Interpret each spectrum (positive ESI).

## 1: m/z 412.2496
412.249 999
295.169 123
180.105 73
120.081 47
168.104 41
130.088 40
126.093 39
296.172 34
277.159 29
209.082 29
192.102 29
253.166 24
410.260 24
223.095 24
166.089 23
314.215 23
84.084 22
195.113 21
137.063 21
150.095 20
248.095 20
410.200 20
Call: Unassigned. Eluted at 3.9 min.

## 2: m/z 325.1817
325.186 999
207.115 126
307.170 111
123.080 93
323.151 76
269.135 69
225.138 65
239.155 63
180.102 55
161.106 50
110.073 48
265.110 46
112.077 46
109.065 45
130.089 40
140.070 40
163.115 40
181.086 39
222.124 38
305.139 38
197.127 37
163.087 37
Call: Neutral losses: H2O to 307.170. Eluted at 2.9 min.

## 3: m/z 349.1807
349.183 999 C18H23F2N4O+ (precursor)
231.114 131
188.129 25
249.124 24
170.119 19
347.168 17
128.107 15 C7H14NO+
203.119 12 C12H15N2O+
131.060 12 C8H7N2+
131.002 11
217.136 10
232.116 10
101.061 10
123.042 9
347.130 9
104.053 8
187.121 8
116.071 8
114.091 8 C6H12NO+
182.083 8
255.146 8
129.099 7
Call: Ion formula probably C18H23F2N4O+. This scan alone may not settle the call. Eluted at 3.1 min.
Ranked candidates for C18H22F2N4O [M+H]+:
  0.31 Cc1ccc(C2CC(C(F)F)n3ncc(C(=O)NC(C)C)c3N2)cc1
  0.69 not listed

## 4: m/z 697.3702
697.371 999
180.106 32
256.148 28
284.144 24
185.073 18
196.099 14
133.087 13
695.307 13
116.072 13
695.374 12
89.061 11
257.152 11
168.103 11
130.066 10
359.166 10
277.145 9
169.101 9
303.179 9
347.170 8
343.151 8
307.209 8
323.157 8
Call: By mass alone: 116.072 C5H10NO2+. Eluted at 4.0 min.

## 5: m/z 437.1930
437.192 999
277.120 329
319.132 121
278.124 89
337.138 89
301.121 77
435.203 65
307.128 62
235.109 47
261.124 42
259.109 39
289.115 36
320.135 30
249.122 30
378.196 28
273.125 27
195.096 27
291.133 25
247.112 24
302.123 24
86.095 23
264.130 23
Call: By mass alone: 86.095 C5H12N+. Eluted at 3.1 min.

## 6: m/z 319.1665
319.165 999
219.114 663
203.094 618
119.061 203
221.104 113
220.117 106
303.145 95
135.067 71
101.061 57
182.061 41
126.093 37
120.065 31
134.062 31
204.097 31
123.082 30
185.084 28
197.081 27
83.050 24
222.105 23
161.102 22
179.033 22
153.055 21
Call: By mass alone: 126.093 C7H12NO+, 101.061 C5H9O2+. Eluted at 3.0 min.

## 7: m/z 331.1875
329.171 999
156.102 447 C8H14NO2+
111.056 342 C5H7N2O+
174.114 310 C8H16NO3+
144.102 244 C7H14NO2+
211.109 230 C10H15N2O3+
283.165 215 C14H23N2O4+ loss of CH4O2
303.191 180 C14H27N2O5+ loss of CO
229.119 153 C10H17N2O4+
101.061 142 C5H9O2+
112.075 124 C6H10NO+
212.109 120 C14H14NO+
100.076 118 C5H10NO+
188.132 113
149.060 111 C9H9O2+
285.185 96
84.083 89
116.071 89 C5H10NO2+
157.104 86
313.177 78 C15H25N2O5+ loss of H2O
130.084 72
83.050 67 C5H7O+
Call: Likely formula C15H26N2O6 ([M+H]+, ion C15H27N2O6+). Eluted at 0.4 min.

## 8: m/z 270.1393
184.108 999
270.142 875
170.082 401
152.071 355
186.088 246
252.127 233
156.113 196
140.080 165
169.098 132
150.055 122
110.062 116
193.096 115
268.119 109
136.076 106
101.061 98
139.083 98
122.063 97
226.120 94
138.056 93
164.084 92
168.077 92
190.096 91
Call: Unassigned. Eluted at 0.4 min.

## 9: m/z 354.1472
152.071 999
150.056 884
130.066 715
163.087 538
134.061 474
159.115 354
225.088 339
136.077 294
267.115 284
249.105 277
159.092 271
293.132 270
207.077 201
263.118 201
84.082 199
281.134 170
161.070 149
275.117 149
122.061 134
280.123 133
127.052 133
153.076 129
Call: Reads as metal adduct ion. Eluted at 3.3 min.

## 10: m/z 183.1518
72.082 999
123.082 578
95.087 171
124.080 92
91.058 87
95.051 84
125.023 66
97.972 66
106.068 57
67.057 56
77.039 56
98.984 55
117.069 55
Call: By mass alone: 95.087 C7H11+, 95.051 C6H7O+, 72.082 C4H10N+. Eluted at 4.1 min.

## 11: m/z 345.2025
174.113 999 C8H16NO3+
343.188 939
156.102 656 C8H14NO2+
345.202 579 C16H29N2O6+ (precursor)
317.208 458 C15H29N2O5+ loss of CO
112.076 366 C6H10NO+
130.086 272 C6H12NO2+
101.061 271 C5H9O2+
84.082 214 C5H10N+
243.136 214 C11H19N2O4+
200.129 201 C10H18NO3+
158.119 181 C8H16NO2+
299.199 173 C15H27N2O4+ loss of CH2O2
86.097 173 C5H12N+
144.101 150 C7H14NO2+
155.082 148 C7H11N2O2+
297.181 139 C15H25N2O4+ loss of CH4O2
100.077 138 C5H10NO+
155.119 121 C8H15N2O+
186.112 121 C9H16NO3+
136.076 116 C8H10NO+
172.099 108 C8H14NO3+
Call: Ion formula probably C16H29N2O6+. Eluted at 0.6 min.

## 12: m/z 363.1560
363.155 999
263.103 643 C13H15N2O4+
347.168 360
163.048 171
245.093 150 C13H13N2O3+
247.121 84
167.070 68
84.080 52 C5H10N+
195.102 47 C11H15O3+
139.007 45
101.059 44 C5H9O2+
271.104 42 C13H16N2NaO3+ loss of C3H8O3
136.075 42
361.149 42
180.035 39
264.110 39
224.135 38
129.101 38 C6H13N2O+
227.081 34
197.129 34
218.121 34
125.069 33 C4H10N2NaO+
Call: Likely formula C16H24N2O6 ([M+Na]+, ion C16H24N2NaO6+). This ion alone may not settle the call. Eluted at 2.9 min.

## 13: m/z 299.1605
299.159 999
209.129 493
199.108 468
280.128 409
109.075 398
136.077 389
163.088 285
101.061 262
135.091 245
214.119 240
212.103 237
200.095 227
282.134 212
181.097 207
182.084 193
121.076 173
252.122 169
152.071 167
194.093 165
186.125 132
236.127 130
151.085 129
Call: Neutral losses: NH3 to 282.134. Eluted at 0.3 min.

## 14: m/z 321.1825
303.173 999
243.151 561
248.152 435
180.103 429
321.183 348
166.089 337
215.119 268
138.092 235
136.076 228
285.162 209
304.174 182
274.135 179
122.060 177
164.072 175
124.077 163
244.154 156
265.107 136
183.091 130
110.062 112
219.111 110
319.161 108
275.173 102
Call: Neutral losses: H2O to 303.173, 2 H2O to 285.162. Eluted at 3.6 min.

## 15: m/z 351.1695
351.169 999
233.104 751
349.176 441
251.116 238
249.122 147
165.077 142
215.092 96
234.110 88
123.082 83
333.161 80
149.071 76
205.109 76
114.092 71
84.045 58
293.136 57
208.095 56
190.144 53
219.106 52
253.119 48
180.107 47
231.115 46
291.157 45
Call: Neutral losses: H2O to 333.161, C6H10O4 to 205.109. By mass alone: 84.045 C4H6NO+. Eluted at 2.9 min.

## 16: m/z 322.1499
304.139 999 C13H22NO7+ loss of H2O
322.150 789
320.146 455
101.061 325 C5H9O2+
160.098 303 C7H14NO3+
305.144 295
286.130 278 C13H20NO6+ loss of 2 H2O
302.162 277
208.132 245 C12H18NO2+
142.088 236
276.145 222 C12H22NO6+ loss of CH2O2
184.100 218
258.132 182 C12H20NO5+ loss of CH2O2 + H2O
130.089 177
208.093 177
112.076 170 C6H10NO+
158.086 164
166.085 161 C9H12NO2+
180.102 151 C10H14NO2+
84.081 149 C5H10N+
140.070 146 C7H10NO2+
110.070 134
Call: Ion formula probably C13H24NO8+. Eluted at 0.3 min.
Ranked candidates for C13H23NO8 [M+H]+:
  0.15 CC1OC(O)C(O)C(O)C1NC1C=C(CO)C(O)C(O)C1O
  0.13 Salbostatin, OCC1=CC(NC2COC(CO)C(O)C2O)C(O)C(O)C1O
  0.72 not listed

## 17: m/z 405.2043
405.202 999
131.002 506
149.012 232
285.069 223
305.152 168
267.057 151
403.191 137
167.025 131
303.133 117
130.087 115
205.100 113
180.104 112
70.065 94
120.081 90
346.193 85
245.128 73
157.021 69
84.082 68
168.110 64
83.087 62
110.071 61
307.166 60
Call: By mass alone: 120.081 C8H10N+, 84.082 C5H10N+, 83.087 C6H11+, 70.065 C4H8N+. Eluted at 3.6 min.

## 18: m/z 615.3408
387.228 999
185.093 759 C8H13N2O3+
201.125 536 C9H17N2O3+
280.170 384 C19H22NO+
167.083 377 C8H11N2O2+
298.180 338 C19H24NO2+
203.142 259 C14H19O+
157.099 254
292.099 242
173.133 212 C13H17+
180.106 174
388.230 166
395.196 152 C18H27N4O6+
202.125 136
281.171 132
369.215 114
229.120 110
290.175 107 C17H24NO3+
209.078 97
508.281 94
613.333 92
116.072 87 C5H10NO2+
Call: Ion formula probably C27H47N6O10+. Eluted at 3.8 min.

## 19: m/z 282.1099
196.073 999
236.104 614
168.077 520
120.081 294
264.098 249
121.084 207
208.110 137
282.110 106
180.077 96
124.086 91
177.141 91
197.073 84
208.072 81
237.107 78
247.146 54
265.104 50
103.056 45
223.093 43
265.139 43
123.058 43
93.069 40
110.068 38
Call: Formula candidates: C10H21NO6P+ 0.68; C12H16N3O5+ 0.19. Top candidate: [M+H]+ of C10H20NO6P. Assuming C10H21NO6P+: assigned ions: 264.098 C10H19NO5P+, 236.104 C9H19NO4P+, 208.110 C8H19NO3P+, 208.072 C7H15NO4P+, 196.073 C6H15NO4P+, 180.077 C6H15NO3P+, 168.077 C5H15NO3P+, 121.084 C5H13O3+, 120.081 C8H10N+, 103.056 C8H7+. Neutral losses: H2O to 264.098, CH2O2 to 236.104, C2H2O3 to 208.110. Eluted at 3.2 min.

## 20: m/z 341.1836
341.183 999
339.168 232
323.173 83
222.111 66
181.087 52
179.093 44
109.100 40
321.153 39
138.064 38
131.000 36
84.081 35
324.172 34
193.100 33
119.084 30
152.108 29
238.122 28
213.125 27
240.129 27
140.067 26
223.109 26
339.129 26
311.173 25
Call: Formula candidates: C18H26N2NaO3+ 0.08. Neutral losses: H2O to 323.173, CH2O to 311.173. By mass alone: 84.081 C5H10N+. Eluted at 1.7 min.

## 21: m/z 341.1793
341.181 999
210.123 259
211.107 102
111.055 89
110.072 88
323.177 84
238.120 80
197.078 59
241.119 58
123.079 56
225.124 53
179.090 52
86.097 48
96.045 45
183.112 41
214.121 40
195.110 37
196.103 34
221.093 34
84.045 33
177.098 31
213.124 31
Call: By mass alone: 86.097 C5H12N+, 84.045 C4H6NO+. Eluted at 0.9 min.

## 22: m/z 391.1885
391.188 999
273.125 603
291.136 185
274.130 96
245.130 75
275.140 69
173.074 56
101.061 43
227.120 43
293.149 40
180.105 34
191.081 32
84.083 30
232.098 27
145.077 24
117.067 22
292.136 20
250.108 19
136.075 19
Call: Formula candidates: C17H31N2O6S+ 0.28. Neutral losses: C6H10O4 to 245.130. By mass alone: 101.061 C5H9O2+. Eluted at 3.5 min.

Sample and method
Organism or sample type: Homo sapiens
Instrument: maXis
Preparation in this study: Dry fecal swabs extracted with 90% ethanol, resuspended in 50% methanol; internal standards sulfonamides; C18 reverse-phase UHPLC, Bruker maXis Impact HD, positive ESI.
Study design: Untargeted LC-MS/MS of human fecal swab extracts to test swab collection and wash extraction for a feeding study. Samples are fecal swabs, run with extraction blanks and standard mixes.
Material: feces (swab extract)
Extract: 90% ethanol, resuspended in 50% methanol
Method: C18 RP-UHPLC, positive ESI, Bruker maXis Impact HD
Dataset: feeding study
Keywords: human, fecal, swab wash test
